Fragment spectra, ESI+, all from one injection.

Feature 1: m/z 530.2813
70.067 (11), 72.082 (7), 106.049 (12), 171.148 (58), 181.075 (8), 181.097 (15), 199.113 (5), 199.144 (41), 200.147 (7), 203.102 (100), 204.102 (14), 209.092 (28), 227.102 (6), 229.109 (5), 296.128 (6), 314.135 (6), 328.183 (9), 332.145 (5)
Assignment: Low-mass fragments fit 106.049 C3H8NO3+, 72.082 C4H10N+. It comes off at 48 s.

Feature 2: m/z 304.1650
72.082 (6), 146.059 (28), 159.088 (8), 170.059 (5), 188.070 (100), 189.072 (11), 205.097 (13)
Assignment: Tentatively Val-trp, CC(C)C(N)C(=O)NC(Cc1c[nH]c2ccccc12)C(=O)O or a related isomer (C16H21N3O3, [M+H]+). (p = 0.62). It comes off at 176 s.
Chance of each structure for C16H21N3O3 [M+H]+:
  Val-trp, CC(C)C(N)C(=O)NC(Cc1c[nH]c2ccccc12)C(=O)O, p=0.62
  2-(2-aminopentanoylamino)-3-(1H-indol-3-yl)propanoic acid, CCCC(N)C(=O)NC(Cc1c[nH]c2ccccc12)C(=O)O, p=0.07
  tryptophylvaline, CC(C)C(NC(=O)C(N)Cc1c[nH]c2ccccc12)C(=O)O, p=0.04
  something else, p=0.27
Assigned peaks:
  146.059 C9H8NO+ (loss of C7H14N2O2)
  170.059 C11H8NO+ (loss of C5H14N2O2)
  188.070 C11H10NO2+ (loss of C5H12N2O)
  205.097 C11H13N2O2+ (loss of C5H9NO)

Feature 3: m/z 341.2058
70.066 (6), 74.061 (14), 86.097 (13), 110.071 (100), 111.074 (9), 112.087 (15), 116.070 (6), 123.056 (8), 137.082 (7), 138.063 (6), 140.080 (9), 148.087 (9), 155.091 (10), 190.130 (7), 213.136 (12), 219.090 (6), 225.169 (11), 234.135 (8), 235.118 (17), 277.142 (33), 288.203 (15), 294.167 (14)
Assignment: Low-mass fragments fit 86.097 C5H12N+, 74.061 C3H8NO+, 70.066 C4H8N+. It comes off at 202 s.

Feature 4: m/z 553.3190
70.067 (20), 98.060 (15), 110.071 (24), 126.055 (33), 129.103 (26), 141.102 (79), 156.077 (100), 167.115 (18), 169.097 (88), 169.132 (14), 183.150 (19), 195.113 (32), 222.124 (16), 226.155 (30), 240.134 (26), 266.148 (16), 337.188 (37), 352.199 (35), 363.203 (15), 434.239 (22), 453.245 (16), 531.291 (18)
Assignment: Low-mass fragments fit 129.103 C6H13N2O+, 110.071 C5H8N3+. Often a marker: 110.071 (histidine immonium); isomers are possible. It comes off at 207 s.

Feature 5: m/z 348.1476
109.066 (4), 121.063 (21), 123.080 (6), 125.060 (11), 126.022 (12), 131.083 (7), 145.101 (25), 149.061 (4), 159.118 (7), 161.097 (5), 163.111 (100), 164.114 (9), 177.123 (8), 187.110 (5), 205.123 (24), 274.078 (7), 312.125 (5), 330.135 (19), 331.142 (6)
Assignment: Low-mass fragments fit 159.118 C12H15+, 145.101 C11H13+. It comes off at 235 s.

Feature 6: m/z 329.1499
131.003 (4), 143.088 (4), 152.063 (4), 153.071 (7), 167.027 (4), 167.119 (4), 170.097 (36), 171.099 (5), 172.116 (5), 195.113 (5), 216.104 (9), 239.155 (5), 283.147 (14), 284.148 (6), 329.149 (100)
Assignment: Ion formula C18H21N2O4+; adduct and structure open. This scan alone may not settle the call. It comes off at 238 s.

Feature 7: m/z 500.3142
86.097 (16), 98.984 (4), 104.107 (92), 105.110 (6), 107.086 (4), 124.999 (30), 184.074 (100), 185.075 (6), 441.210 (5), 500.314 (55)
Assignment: Ion formula C26H47NO6P+; adduct and structure open. (p = 0.97). It comes off at 373 s.
Assigned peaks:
  86.097 C5H12N+
  104.107 C5H14NO+
  107.086 C8H11+
  124.999 C2H6O4P+
  500.314 C26H47NO6P+ precursor

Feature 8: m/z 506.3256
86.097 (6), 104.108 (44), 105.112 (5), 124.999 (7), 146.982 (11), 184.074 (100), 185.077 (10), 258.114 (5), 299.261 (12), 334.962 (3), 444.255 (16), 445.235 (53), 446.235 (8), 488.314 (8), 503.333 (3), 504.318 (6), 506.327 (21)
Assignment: A weak lead: LPC 17:2, C25H48NO7P, [M+H]+. This scan alone may not settle the call. (p = 0.87). It comes off at 404 s.
Assigned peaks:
  86.097 C5H12N+
  104.108 C5H14NO+
  124.999 C2H6O4P+
  258.114 C15H16NO3+
  488.314 C25H47NO6P+ (loss of H2O)
  506.327 C25H49NO7P+ precursor

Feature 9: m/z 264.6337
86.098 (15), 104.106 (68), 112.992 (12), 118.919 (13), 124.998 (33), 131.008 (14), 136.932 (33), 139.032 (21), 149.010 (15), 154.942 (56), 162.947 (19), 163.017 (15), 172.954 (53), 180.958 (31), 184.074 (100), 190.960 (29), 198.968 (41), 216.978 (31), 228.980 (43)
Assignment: Likely inorganic or metal-containing ion. This scan alone may not settle the call. (p = 0.56). It comes off at 420 s.

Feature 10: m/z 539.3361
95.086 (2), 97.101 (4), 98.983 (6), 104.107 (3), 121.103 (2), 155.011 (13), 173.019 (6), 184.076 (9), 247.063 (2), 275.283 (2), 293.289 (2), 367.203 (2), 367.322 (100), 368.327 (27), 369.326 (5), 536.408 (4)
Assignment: Likely the lipid LPG 20:1 (C26H51O9P, [M+H]+). (p = 0.71). It comes off at 479 s.
Assigned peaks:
  155.011 C3H8O5P+
  367.322 C23H43O3+ (loss of C3H9O6P)

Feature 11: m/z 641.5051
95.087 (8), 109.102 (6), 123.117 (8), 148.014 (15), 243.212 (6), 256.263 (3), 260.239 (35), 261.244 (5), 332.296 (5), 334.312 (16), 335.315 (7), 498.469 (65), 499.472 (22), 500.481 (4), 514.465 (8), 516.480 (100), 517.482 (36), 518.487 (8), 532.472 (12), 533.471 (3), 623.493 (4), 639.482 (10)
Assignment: Low-mass fragments fit 123.117 C9H15+, 109.102 C8H13+, 95.087 C7H11+. It comes off at 573 s.

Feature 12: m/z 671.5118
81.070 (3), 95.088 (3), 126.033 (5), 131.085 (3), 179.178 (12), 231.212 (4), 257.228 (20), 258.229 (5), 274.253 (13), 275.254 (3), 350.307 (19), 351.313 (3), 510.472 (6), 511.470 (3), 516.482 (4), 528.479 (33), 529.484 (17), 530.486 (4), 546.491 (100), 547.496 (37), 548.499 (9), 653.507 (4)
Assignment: Tentative composition C38H71O9+. This ion alone may not settle the call. Much of the strong signal is not assigned to this ion. It comes off at 574 s.

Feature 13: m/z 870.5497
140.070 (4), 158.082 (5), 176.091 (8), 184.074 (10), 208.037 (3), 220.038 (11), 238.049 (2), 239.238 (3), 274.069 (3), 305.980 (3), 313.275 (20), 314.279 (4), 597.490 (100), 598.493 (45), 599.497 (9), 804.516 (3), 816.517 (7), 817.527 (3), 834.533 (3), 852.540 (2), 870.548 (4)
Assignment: Ion C46H81NO12P+, likely [M+H]+ of C46H80NO12P; structure open. (p = 0.76). It comes off at 609 s.
Chance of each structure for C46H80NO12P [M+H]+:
  CCC=CCC=CCC=CCC=CCC=CCCCC(=O)OC(COC(=O)CCCCCCCCCCCCCCC)COP(=O)(O)OCCNCC1(O)OCC(O)C1O (in silico), p=0.14
  something else, p=0.86
Assigned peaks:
  140.070 C7H10NO2+
  158.082 C7H12NO3+
  176.091 C7H14NO4+
  220.038 C7H11NO5P+
  313.275 C19H37O3+
  816.517 C46H75NO9P+ (loss of 3 H2O)
  870.548 C46H81NO12P+ precursor

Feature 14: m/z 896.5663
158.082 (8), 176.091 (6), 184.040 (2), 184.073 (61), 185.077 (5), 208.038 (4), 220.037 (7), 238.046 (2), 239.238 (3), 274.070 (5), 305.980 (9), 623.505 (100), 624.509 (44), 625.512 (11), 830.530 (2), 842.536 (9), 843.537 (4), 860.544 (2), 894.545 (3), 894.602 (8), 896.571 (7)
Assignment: Tentative composition C48H83NO12P+. (p = 0.68). It comes off at 625 s.
Assigned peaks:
  158.082 C7H12NO3+
  176.091 C7H14NO4+
  220.037 C7H11NO5P+
  842.536 C48H77NO9P+ (loss of 3 H2O)
  843.537 C45H80O12P+ (loss of C3H3N)
  896.571 C48H83NO12P+ precursor

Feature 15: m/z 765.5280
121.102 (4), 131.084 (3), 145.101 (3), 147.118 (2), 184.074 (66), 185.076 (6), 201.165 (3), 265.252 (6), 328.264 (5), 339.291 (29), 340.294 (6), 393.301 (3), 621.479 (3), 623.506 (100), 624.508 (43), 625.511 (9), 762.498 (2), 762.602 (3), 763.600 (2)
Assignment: Ion formula C43H75NO8P+; adduct and structure open. Likely class: Glycerophospholipids. What was isolated is the M+1 isotope of that ion. (p = 0.94). It comes off at 634 s.

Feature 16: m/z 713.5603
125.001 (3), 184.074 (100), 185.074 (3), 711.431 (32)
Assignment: Ion C40H78N2O6P+, likely [M+H]+ of C40H77N2O6P; structure open. (p = 0.82). It comes off at 650 s.

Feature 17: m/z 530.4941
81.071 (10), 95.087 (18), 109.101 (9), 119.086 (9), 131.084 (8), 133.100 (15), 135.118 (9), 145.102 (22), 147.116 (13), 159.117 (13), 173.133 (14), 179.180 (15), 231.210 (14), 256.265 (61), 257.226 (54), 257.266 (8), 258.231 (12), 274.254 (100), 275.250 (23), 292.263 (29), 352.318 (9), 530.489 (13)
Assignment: A weak lead: Cer 35:3;O2, C35H65NO3, [M+H-H2O]+. (p = 0.57). It comes off at 653 s.
Assigned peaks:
  81.071 C6H9+
  109.101 C8H13+
  119.086 C9H11+
  133.100 C10H13+
  145.102 C11H13+
  159.117 C12H15+
  173.133 C13H17+
  179.180 C13H23+
  231.210 C17H27+
  256.265 C16H34NO+
  257.226 C19H29+
  274.254 C19H32N+
  292.263 C19H34NO+
  530.489 C35H64NO2+ precursor

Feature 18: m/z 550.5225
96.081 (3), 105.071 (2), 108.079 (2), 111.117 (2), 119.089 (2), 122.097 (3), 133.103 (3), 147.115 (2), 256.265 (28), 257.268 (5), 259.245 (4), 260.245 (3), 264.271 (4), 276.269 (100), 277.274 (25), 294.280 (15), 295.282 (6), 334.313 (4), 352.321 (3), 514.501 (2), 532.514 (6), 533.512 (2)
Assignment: A weak lead: Cer 35:2;O2, C35H67NO3, [M+H]+. (p = 0.51). It comes off at 674 s.
Assigned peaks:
  256.265 C16H34NO+
  276.269 C19H34N+
  294.280 C19H36NO+

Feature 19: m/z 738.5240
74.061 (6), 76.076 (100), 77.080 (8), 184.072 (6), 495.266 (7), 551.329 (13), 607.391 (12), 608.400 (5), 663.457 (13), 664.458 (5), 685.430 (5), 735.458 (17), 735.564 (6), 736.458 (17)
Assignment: Low-mass fragments fit 76.076 C3H10NO+, 74.061 C3H8NO+. It comes off at 709 s.

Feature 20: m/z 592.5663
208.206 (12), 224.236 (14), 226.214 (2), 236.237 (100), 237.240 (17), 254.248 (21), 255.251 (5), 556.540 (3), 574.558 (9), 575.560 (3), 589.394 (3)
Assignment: A weak lead: Cer 38:2;O2, C38H73NO3, [M+H]+. (p = 0.64). It comes off at 725 s.
Assigned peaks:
  208.206 C14H26N+
  224.236 C15H30N+
  236.237 C16H30N+
  254.248 C16H32NO+
  574.558 C38H72NO2+ (loss of H2O)

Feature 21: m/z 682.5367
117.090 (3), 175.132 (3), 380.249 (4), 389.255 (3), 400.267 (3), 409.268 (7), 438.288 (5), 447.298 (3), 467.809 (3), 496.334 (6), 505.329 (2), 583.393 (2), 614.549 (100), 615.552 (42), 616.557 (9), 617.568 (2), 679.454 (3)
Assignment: Likely inorganic or metal-containing ion. (p = 0.80). It comes off at 726 s.

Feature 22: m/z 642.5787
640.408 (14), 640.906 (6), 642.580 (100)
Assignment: Ion formula C40H77NNaO3+; adduct and structure open. This ion alone may not settle the call. It comes off at 783 s.

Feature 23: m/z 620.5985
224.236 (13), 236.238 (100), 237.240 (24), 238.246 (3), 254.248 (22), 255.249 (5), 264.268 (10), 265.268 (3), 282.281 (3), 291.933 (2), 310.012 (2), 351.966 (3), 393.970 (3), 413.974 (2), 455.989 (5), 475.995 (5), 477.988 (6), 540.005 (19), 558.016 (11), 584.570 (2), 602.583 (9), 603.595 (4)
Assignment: A weak lead: Cer 40:2;O2, C40H77NO3, [M+H]+. (p = 0.54). It comes off at 785 s.
Assigned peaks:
  224.236 C15H30N+
  236.238 C16H30N+
  254.248 C16H32NO+
  264.268 C18H34N+

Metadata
Source given for the study: food metagenome
Acquired on: maXis
Material: Squid_raw
Extract: ethanol-water (19:1)
Setting: solid material, frozen
Method: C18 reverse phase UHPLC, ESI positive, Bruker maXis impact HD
Title: GFOP - Food - Beverage - Data set 1
